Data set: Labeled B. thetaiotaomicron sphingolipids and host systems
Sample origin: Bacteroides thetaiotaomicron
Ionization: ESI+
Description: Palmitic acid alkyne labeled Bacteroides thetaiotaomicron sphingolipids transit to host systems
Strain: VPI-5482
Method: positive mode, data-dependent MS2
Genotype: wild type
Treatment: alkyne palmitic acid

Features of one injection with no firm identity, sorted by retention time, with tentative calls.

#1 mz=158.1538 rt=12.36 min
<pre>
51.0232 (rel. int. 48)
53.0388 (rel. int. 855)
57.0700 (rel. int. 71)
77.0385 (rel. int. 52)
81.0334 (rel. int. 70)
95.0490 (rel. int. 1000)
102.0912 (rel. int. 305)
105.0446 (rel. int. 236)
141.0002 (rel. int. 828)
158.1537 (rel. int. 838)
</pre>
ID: C9H20NO+; most likely C9H19NO as [M+H]+. No structure assigned. Some main peaks are unassigned, so the spectrum may be mixed.

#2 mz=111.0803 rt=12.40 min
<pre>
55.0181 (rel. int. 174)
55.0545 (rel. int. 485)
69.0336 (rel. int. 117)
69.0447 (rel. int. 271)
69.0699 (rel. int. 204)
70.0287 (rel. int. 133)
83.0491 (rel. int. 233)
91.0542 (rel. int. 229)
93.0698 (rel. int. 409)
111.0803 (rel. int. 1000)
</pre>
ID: Neutral losses: H2O to 93.0698, C2H4 to 83.0491, C2H2O to 69.0699, C4H8 to 55.0181. Low-mass fragments fit 93.0698 C7H9+, 83.0491 C5H7O+, 69.0699 C5H9+, 69.0447 C3H5N2+, 69.0336 C4H5O+, 55.0545 C4H7+, 55.0181 C3H3O+. No formula scored well. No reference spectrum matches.

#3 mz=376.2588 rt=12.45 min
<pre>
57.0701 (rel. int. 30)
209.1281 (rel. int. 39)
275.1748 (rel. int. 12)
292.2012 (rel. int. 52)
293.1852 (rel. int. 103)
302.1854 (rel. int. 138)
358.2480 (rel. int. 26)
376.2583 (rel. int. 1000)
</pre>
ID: Likely CC(C)(C)C(=O)Nc1cc(NC(=O)C(C)(C)C)cc(NC(=O)C(C)(C)C)c1 (C21H33N3O3, [M+H]+). Estimated probability 0.76.
Ranked candidates for C21H33N3O3 [M+H]+: CC(C)(C)C(=O)Nc1cc(NC(=O)C(C)(C)C)cc(NC(=O)C(C)(C)C)c1 (0.76); other (0.24)
Peak assignments: 57.0701 C4H9+ from *C(C)(C)C; 209.1281 C11H17N2O2+; 275.1748 C16H23N2O2+ from *c1cc(NC(=O)C(C)(C)C)cc(NC(=O)C(C)(C)C)c1; 292.2012 C16H26N3O2+ from *Nc1cc(NC(=O)C(C)(C)C)cc(NC(=O)C(C)(C)C)c1; 293.1852 C16H25N2O3+; 302.1854 C17H24N3O2+; 358.2480 C21H32N3O2+; 376.2583 C21H34N3O3+ precursor

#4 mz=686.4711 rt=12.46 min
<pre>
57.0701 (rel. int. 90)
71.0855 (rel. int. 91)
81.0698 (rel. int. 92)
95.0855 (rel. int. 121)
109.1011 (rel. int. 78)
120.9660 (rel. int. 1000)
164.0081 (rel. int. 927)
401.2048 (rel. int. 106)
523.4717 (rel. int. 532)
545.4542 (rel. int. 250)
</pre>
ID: The ion is C35H70NNaO8P+. Estimated probability 0.97.
Peak assignments: 57.0701 C4H9+; 71.0855 C5H11+; 81.0698 C6H9+; 95.0855 C7H11+; 109.1011 C8H13+; 164.0081 C2H8NNaO4P+; 401.2048 C18H35NaO6P+; 523.4717 C33H63O4+; 545.4542 C33H62NaO4+

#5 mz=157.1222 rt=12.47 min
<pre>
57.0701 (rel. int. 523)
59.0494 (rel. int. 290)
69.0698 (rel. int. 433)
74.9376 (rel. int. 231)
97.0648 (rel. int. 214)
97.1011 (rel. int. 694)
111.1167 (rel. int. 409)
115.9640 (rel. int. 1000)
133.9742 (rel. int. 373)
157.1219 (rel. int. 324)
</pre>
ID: C9H17O2+; most likely C9H16O2 as [M+H]+. No structure assigned. Estimated probability 0.92.
Peak assignments: 57.0701 C4H9+; 59.0494 C3H7O+; 69.0698 C5H9+; 97.0648 C6H9O+; 97.1011 C7H13+; 111.1167 C8H15+; 157.1219 C9H17O2+ precursor

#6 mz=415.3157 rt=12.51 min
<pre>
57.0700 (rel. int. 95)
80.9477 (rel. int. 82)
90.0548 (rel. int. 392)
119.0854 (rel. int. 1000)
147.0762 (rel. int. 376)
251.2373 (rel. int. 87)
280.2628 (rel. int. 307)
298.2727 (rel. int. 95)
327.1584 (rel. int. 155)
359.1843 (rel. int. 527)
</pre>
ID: Low-mass fragments fit 147.0762 C5H11N2O3+, 119.0854 C9H11+, 90.0548 C3H8NO2+, 57.0700 C4H9+. No formula scored well. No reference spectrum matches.

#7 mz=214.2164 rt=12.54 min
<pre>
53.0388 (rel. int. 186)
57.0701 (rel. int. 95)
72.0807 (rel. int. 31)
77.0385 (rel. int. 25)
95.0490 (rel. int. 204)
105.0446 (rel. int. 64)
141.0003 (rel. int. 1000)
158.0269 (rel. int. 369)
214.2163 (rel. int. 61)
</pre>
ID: Ion formula probably C13H28NO+. Some main peaks are unassigned, so the spectrum may be mixed.

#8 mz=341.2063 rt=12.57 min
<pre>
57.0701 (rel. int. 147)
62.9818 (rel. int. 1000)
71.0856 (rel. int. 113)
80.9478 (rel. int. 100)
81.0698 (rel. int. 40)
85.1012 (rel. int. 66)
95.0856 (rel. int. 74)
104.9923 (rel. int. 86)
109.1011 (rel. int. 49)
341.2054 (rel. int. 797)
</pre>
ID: Low-mass fragments fit 95.0856 C7H11+, 85.1012 C6H13+, 71.0856 C5H11+, 57.0701 C4H9+. No formula scored well. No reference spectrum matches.

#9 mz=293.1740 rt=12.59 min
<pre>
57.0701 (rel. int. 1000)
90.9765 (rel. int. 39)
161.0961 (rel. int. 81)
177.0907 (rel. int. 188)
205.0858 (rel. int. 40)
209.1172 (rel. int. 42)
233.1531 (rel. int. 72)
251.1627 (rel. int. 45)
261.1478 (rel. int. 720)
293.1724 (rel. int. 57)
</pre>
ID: C17H25O4+; most likely C17H24O4 as [M+H]+. No structure assigned. Estimated probability 0.74.
Peak assignments: 57.0701 C4H9+; 161.0961 C11H13O+; 177.0907 C11H13O2+; 205.0858 C12H13O3+; 209.1172 C12H17O3+; 233.1531 C15H21O2+; 261.1478 C16H21O3+; 293.1724 C17H25O4+ precursor

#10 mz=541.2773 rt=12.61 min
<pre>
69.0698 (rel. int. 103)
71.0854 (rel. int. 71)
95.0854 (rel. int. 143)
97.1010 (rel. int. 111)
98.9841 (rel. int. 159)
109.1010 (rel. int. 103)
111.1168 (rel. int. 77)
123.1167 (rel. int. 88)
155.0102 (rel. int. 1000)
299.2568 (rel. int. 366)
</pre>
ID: Tentatively the lipid LPI 15:0 (C24H47O12P, [M+H-H2O]+). Estimated probability 0.67.
Peak assignments: 69.0698 C5H9+; 71.0854 C5H11+; 95.0854 C7H11+; 97.1010 C7H13+; 98.9841 H4O4P+; 109.1010 C8H13+; 111.1168 C8H15+; 123.1167 C9H15+; 155.0102 C3H8O5P+; 299.2568 C18H35O3+

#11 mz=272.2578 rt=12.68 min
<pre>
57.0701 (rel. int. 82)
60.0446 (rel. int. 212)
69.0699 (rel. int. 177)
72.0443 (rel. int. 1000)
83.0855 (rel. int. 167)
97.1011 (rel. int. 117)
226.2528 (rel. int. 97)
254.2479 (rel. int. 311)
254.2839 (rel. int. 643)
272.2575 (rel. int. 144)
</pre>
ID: C16H34NO2+; most likely C16H33NO2 as [M+H]+. No structure assigned. Estimated probability 0.70.
Peak assignments: 57.0701 C4H9+; 60.0446 C2H6NO+; 69.0699 C5H9+; 72.0443 C3H6NO+; 83.0855 C6H11+; 97.1011 C7H13+; 226.2528 C15H32N+; 254.2479 C16H32NO+; 272.2575 C16H34NO2+ precursor

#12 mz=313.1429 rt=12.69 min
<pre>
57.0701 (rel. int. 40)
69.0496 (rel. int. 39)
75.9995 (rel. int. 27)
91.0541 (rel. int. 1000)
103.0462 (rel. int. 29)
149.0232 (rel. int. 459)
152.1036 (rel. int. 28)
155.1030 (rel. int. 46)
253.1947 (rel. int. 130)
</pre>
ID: Likely Benzyl butyl phthalate, CCCCOC(=O)c1ccccc1C(=O)OCc1ccccc1 or a close isomer (C19H20O4, [M+H]+). Estimated probability 0.80.
Ranked candidates for C19H20O4 [M+H]+: Benzyl butyl phthalate, CCCCOC(=O)c1ccccc1C(=O)OCc1ccccc1 (0.80); other (0.20)
Peak assignments: 57.0701 C4H9+; 91.0541 C7H7+; 149.0232 C8H5O3+

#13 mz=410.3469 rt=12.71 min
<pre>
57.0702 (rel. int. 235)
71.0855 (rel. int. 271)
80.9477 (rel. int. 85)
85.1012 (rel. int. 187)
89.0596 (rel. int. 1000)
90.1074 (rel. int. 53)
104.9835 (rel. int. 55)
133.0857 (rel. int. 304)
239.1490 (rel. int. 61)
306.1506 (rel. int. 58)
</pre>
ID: Tentatively 2-[2-[2-[2-(2-undecoxyethoxy)ethoxy]ethoxy]ethoxy]ethanol, CCCCCCCCCCCOCCOCCOCCOCCOCCO or a related isomer (C21H44O6, [M+NH4]+). Estimated probability 0.56.
Ranked candidates for C21H44O6 [M+NH4]+: 2-[2-[2-[2-(2-undecoxyethoxy)ethoxy]ethoxy]ethoxy]ethanol, CCCCCCCCCCCOCCOCCOCCOCCOCCO (0.56); CC(C)CCCCCCCCOCCOCCOCCOCCOCCO (0.06); CCCCCCCC(C)CCOCCOCCOCCOCCOCCO (0.05); CCC(C)CCCCCCCOCCOCCOCCOCCOCCO (0.05); other (0.28)
Peak assignments: 57.0702 C4H9+; 71.0855 C5H11+; 85.1012 C6H13+; 239.1490 C10H23O6+

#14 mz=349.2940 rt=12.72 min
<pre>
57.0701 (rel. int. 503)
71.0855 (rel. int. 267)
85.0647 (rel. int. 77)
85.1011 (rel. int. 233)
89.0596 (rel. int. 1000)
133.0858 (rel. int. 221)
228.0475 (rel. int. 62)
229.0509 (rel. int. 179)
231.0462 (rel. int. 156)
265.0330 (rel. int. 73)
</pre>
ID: Tentatively 2-[2-[2-(2-undecoxyethoxy)ethoxy]ethoxy]ethanol, CCCCCCCCCCCOCCOCCOCCOCCO or a related isomer (C19H40O5, [M+H]+). Likely class: Organooxygen compounds. Estimated probability 0.69.
Ranked candidates for C19H40O5 [M+H]+: 2-[2-[2-(2-undecoxyethoxy)ethoxy]ethoxy]ethanol, CCCCCCCCCCCOCCOCCOCCOCCO (0.69); other (0.31)
Peak assignments: 57.0701 C4H9+; 71.0855 C5H11+; 85.0647 C5H9O+; 85.1011 C6H13+

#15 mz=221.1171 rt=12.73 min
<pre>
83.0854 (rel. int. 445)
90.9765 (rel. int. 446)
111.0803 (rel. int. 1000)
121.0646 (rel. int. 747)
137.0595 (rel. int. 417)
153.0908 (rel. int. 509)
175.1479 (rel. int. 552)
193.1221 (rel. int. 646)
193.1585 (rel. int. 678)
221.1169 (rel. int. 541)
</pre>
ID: C13H17O3+; most likely C13H16O3 as [M+H]+. No structure assigned. Estimated probability 0.82.
Peak assignments: 83.0854 C6H11+; 111.0803 C7H11O+; 121.0646 C8H9O+; 137.0595 C8H9O2+; 153.0908 C9H13O2+; 193.1221 C12H17O2+; 221.1169 C13H17O3+ precursor

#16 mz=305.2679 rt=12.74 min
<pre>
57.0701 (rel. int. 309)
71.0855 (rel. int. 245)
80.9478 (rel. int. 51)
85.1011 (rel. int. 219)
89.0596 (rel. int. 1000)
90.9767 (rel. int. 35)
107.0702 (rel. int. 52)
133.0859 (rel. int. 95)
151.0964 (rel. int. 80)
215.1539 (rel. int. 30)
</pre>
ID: Likely 2-[2-(2-undecoxyethoxy)ethoxy]ethanol, CCCCCCCCCCCOCCOCCOCCO or a close isomer (C17H36O4, [M+H]+). Estimated probability 0.70.
Ranked candidates for C17H36O4 [M+H]+: 2-[2-(2-undecoxyethoxy)ethoxy]ethanol, CCCCCCCCCCCOCCOCCOCCO (0.70); 2-[2-[2-(2-methyldecoxy)ethoxy]ethoxy]ethanol, CCCCCCCCC(C)COCCOCCOCCO (0.04); other (0.26)
Peak assignments: 57.0701 C4H9+; 71.0855 C5H11+; 85.1011 C6H13+; 107.0702 C4H11O3+; 151.0964 C6H15O4+

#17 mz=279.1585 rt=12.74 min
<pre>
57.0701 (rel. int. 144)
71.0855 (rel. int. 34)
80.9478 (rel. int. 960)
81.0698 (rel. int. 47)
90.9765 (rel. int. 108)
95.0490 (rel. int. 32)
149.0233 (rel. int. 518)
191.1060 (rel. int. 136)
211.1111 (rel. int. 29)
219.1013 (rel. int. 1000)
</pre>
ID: Ion formula probably C16H23O4+. Estimated probability 0.61.
Peak assignments: 57.0701 C4H9+; 81.0698 C6H9+; 149.0233 C8H5O3+; 191.1060 C12H15O2+; 219.1013 C13H15O3+

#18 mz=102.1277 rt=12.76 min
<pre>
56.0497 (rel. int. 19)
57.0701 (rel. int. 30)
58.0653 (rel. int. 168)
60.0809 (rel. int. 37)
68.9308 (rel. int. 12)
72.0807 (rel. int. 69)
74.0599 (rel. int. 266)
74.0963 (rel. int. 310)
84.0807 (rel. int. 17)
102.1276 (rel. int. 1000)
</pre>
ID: Likely Triethylamine, CCN(CC)CC (C6H15N, [M+H]+). Likely class: Organonitrogen compounds. Estimated probability 0.73.
Ranked candidates for C6H15N [M+H]+: Triethylamine, CCN(CC)CC (0.73); other (0.27)
Peak assignments: 57.0701 C4H9+; 58.0653 C3H8N+; 60.0809 C3H10N+; 72.0807 C4H10N+; 74.0963 C4H12N+; 102.1276 C6H16N+ precursor

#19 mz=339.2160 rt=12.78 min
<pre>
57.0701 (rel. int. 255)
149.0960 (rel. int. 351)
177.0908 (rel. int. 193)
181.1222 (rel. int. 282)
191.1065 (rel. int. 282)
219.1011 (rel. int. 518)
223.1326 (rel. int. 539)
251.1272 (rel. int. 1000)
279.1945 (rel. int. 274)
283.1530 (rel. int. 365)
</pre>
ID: C19H31O5+; most likely C19H30O5 as [M+H]+. No structure assigned. Estimated probability 0.84.
Peak assignments: 57.0701 C4H9+; 149.0960 C10H13O+; 177.0908 C11H13O2+; 181.1222 C11H17O2+; 191.1065 C12H15O2+; 223.1326 C13H19O3+; 251.1272 C14H19O4+; 279.1945 C17H27O3+; 283.1530 C15H23O5+

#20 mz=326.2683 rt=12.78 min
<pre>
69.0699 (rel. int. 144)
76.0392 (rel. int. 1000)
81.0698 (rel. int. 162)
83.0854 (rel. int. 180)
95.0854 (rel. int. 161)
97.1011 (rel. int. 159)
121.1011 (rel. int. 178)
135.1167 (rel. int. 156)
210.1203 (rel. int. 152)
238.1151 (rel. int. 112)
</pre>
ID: Likely the lipid FA 17:1 amide of glycine (C19H35NO3, [M+H]+). Estimated probability 0.75.
Peak assignments: 69.0699 C5H9+; 76.0392 C2H6NO2+; 81.0698 C6H9+; 83.0854 C6H11+; 95.0854 C7H11+; 97.1011 C7H13+; 121.1011 C9H13+; 135.1167 C10H15+

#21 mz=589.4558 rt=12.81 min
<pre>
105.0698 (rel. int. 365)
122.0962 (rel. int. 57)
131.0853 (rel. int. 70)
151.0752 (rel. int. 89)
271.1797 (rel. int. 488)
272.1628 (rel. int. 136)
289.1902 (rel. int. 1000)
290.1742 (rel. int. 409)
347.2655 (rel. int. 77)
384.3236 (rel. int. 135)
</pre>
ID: Low-mass fragments fit 151.0752 C9H11O2+, 131.0853 C10H11+, 122.0962 C8H12N+, 105.0698 C8H9+. Ranked ion formulas (unconfirmed): C35H61N2O5+, score 0.11. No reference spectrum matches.

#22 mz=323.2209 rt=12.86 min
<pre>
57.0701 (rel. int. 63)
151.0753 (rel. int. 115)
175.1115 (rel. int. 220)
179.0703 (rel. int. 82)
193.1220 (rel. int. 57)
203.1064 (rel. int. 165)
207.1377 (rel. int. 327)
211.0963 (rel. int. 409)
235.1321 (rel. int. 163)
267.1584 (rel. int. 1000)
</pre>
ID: C19H31O4+; most likely C19H30O4 as [M+H]+. No structure assigned. Estimated probability 0.88.
Peak assignments: 57.0701 C4H9+; 151.0753 C9H11O2+; 175.1115 C12H15O+; 179.0703 C10H11O3+; 193.1220 C12H17O2+; 207.1377 C13H19O2+; 211.0963 C11H15O4+; 235.1321 C14H19O3+; 267.1584 C15H23O4+

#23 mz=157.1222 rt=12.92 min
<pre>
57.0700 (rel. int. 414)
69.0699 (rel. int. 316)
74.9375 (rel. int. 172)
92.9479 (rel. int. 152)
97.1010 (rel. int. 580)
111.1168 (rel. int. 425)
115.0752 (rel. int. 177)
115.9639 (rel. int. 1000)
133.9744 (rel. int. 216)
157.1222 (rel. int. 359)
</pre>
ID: C9H17O2+; most likely C9H16O2 as [M+H]+. No structure assigned. Estimated probability 0.92.
Peak assignments: 57.0700 C4H9+; 69.0699 C5H9+; 97.1010 C7H13+; 111.1168 C8H15+; 115.0752 C6H11O2+; 157.1222 C9H17O2+ precursor

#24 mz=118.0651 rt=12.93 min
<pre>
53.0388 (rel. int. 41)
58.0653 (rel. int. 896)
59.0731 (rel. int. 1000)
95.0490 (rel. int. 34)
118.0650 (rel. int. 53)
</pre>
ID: The ion is C8H8N+.

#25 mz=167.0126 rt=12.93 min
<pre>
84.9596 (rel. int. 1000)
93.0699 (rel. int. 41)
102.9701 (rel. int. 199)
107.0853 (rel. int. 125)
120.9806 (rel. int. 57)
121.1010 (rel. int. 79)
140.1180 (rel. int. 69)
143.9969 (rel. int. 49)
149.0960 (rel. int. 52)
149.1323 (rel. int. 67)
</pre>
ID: Reads as calcium adduct ion (CaC5H7N2O2+). Estimated probability 0.54.

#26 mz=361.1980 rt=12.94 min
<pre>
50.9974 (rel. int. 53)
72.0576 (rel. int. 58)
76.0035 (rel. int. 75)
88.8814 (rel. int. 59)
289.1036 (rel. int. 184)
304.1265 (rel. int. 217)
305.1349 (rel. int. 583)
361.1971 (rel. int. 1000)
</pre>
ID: Ion formula probably C19H30NaO5+. Estimated probability 0.51.
Peak assignments: 289.1036 C14H18NaO5+; 305.1349 C15H22NaO5+; 361.1971 C19H30NaO5+ precursor

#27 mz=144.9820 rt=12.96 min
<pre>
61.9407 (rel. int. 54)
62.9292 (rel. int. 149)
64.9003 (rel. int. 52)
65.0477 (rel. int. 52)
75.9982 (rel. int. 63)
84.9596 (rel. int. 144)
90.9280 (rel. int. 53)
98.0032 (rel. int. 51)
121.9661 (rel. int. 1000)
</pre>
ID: Reads as inorganic or metal-containing ion. Estimated probability 0.80.

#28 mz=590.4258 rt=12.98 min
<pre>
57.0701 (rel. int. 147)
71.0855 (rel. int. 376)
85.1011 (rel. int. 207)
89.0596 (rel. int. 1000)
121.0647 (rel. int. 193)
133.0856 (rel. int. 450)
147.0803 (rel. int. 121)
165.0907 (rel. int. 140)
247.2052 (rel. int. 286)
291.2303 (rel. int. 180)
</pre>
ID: Tentatively CCCCCCCCCc1ccc(OCCOCCOCCOCCOCCOCCOCCOCCO)cc1 or a related isomer (C31H56O9, [M+NH4]+). Estimated probability 0.53.
Ranked candidates for C31H56O9 [M+NH4]+: CCCCCCCCCc1ccc(OCCOCCOCCOCCOCCOCCOCCOCCO)cc1 (0.42); CCCCCCC(C)(C)c1ccc(OCCOCCOCCOCCOCCOCCOCCOCCO)cc1 (0.07); CCC(C)CCC(CC)c1ccc(OCCOCCOCCOCCOCCOCCOCCOCCO)cc1 (0.03); other (0.48)
Peak assignments: 57.0701 C4H9+; 71.0855 C5H11+; 85.1011 C6H13+; 121.0647 C8H9O+; 147.0803 C10H11O+; 165.0907 C10H13O2+; 247.2052 C17H27O+

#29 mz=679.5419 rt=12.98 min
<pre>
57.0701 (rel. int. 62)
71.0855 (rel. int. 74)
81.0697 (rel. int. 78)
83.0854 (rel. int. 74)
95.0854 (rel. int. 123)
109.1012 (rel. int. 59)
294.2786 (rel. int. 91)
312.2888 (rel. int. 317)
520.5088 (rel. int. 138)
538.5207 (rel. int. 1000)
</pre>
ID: Low-mass fragments fit 109.1012 C8H13+, 95.0854 C7H11+, 83.0854 C6H11+, 81.0697 C6H9+, 71.0855 C5H11+, 57.0701 C4H9+. Ranked ion formulas (unconfirmed): C43H71N2O4+, score 0.11. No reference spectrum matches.

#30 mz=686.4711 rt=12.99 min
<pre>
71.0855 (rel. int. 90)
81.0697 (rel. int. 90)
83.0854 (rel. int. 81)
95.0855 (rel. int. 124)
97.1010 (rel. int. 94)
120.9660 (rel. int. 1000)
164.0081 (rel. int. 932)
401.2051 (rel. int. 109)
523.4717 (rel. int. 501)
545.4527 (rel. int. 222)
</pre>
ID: The ion is C35H70NNaO8P+. Estimated probability 0.97.
Peak assignments: 71.0855 C5H11+; 81.0697 C6H9+; 83.0854 C6H11+; 95.0855 C7H11+; 97.1010 C7H13+; 164.0081 C2H8NNaO4P+; 401.2051 C18H35NaO6P+; 523.4717 C33H63O4+; 545.4527 C33H62NaO4+

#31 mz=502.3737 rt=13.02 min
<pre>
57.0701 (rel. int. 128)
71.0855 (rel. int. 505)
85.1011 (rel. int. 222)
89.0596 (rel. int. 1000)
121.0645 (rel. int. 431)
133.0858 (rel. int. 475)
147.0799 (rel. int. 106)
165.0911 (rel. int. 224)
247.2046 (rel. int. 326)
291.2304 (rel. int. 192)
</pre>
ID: Tentatively CCCCCCCCCc1ccc(OCCOCCOCCOCCOCCOCCO)cc1 or a related isomer (C27H48O7, [M+NH4]+). Estimated probability 0.52.
Ranked candidates for C27H48O7 [M+NH4]+: CCCCCCCCCc1ccc(OCCOCCOCCOCCOCCOCCO)cc1 (0.41); CCCCCCC(C)(C)c1ccc(OCCOCCOCCOCCOCCOCCO)cc1 (0.15); CCCCCCCCCc1ccccc1OCCOCCOCCOCCOCCOCCO (0.05); other (0.39)
Peak assignments: 57.0701 C4H9+; 71.0855 C5H11+; 85.1011 C6H13+; 121.0645 C8H9O+; 147.0799 C10H11O+; 165.0911 C10H13O2+; 247.2046 C17H27O+

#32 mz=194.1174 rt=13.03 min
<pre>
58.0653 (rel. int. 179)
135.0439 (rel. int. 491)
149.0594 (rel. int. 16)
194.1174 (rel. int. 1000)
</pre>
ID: Tentatively (4-carboxyphenyl)methyl-trimethylazanium, C[N+](C)(C)Cc1ccc(C(=O)O)cc1 or a related isomer (C11H16NO2, [M]+). Estimated probability 0.52.
Ranked candidates for C11H16NO2 [M]+: (4-carboxyphenyl)methyl-trimethylazanium, C[N+](C)(C)Cc1ccc(C(=O)O)cc1 (0.35); (3-carboxyphenyl)methyl-trimethylazanium, C[N+](C)(C)Cc1cccc(C(=O)O)c1 (0.06); other (0.59)
Peak assignments: 58.0653 C3H8N+; 135.0439 C8H7O2+; 194.1174 C11H16NO2+ precursor

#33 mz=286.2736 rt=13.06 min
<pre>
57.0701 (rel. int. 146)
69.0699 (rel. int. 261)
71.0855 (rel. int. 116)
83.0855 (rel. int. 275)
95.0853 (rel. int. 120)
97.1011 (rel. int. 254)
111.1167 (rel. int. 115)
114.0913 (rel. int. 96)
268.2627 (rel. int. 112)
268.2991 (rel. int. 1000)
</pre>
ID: C17H36NO2+; most likely C17H35NO2 as [M+H]+. No structure assigned. Estimated probability 0.84.
Peak assignments: 57.0701 C4H9+; 69.0699 C5H9+; 71.0855 C5H11+; 83.0855 C6H11+; 95.0853 C7H11+; 97.1011 C7H13+; 111.1167 C8H15+; 114.0913 C6H12NO+; 268.2627 C17H34NO+

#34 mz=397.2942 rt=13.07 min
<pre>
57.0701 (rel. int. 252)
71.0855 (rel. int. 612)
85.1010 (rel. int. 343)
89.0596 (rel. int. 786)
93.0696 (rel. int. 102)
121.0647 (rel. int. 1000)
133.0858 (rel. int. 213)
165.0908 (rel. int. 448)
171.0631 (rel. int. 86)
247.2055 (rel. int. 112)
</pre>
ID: Tentatively nonoxynol 4, CCCCCCCCCc1ccc(OCCOCCOCCOCCO)cc1 or a related isomer (C23H40O5, [M+H]+). Estimated probability 0.51.
Ranked candidates for C23H40O5 [M+H]+: CCCCCCC(C)(C)c1ccc(OCCOCCOCCOCCO)cc1 (0.17); nonoxynol 4, CCCCCCCCCc1ccc(OCCOCCOCCOCCO)cc1 (0.15); other (0.68)
Peak assignments: 57.0701 C4H9+; 71.0855 C5H11+; 85.1010 C6H13+; 93.0696 C7H9+; 121.0647 C8H9O+; 165.0908 C10H13O2+; 247.2055 C17H27O+
